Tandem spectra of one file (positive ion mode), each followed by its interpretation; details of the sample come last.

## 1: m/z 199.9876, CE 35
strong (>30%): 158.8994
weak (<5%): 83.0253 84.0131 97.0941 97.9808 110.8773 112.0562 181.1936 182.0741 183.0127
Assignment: Likely inorganic or metal-containing ion. It comes off at 44.0 min.

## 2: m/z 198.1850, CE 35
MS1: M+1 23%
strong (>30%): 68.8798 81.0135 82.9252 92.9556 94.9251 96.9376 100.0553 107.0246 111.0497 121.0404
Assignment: Best ion formula, uncertain: C12H24NO+. Some main peaks are unassigned, so the spectrum may be mixed. It comes off at 44.0 min.

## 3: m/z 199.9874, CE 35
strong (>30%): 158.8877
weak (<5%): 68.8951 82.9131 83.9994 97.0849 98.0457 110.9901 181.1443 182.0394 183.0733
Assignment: Likely inorganic or metal-containing ion. A better scan would help confirm this. The spectrum may be mixed. It comes off at 44.0 min.

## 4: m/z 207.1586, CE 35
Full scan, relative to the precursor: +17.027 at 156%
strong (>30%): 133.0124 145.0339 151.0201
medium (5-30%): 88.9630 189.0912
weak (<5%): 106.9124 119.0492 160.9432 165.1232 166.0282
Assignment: Best ion formula, uncertain: C10H23O4+. A better scan would help confirm this. Some main peaks are unassigned, so the spectrum may be mixed. It comes off at 44.1 min.

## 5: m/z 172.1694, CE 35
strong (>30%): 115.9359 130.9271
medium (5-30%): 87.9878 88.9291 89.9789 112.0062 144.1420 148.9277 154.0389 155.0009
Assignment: Best ion formula, uncertain: C10H22NO+. A better scan would help confirm this. Some main peaks are unassigned, so the spectrum may be mixed. It comes off at 44.1 min.

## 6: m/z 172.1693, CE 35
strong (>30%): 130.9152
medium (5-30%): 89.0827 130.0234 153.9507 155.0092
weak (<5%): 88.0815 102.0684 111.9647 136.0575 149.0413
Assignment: Best ion formula, uncertain: C10H22NO+. Some main peaks are unassigned, so the spectrum may be mixed. It comes off at 44.2 min.

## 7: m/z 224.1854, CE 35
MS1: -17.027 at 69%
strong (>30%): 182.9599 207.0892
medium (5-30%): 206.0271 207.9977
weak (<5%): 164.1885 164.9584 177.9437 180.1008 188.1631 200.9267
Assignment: Best ion formula, uncertain: C10H26NO4+. Another ion of the same compound would help confirm this. Some main peaks are unassigned, so the spectrum may be mixed. It comes off at 44.2 min.

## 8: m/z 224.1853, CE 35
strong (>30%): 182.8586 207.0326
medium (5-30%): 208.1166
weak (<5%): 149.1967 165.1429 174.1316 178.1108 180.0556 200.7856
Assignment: Best ion formula, uncertain: C10H26NO4+. Another ion of the same compound would help confirm this. Some main peaks are unassigned, so the spectrum may be mixed. The spectrum may be mixed. It comes off at 44.2 min.

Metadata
Instrument: LTQ-FT (Thermo Fisher Scientific)
Sample metadata: a blank or control run
Study: LC-MS analysis of parsley
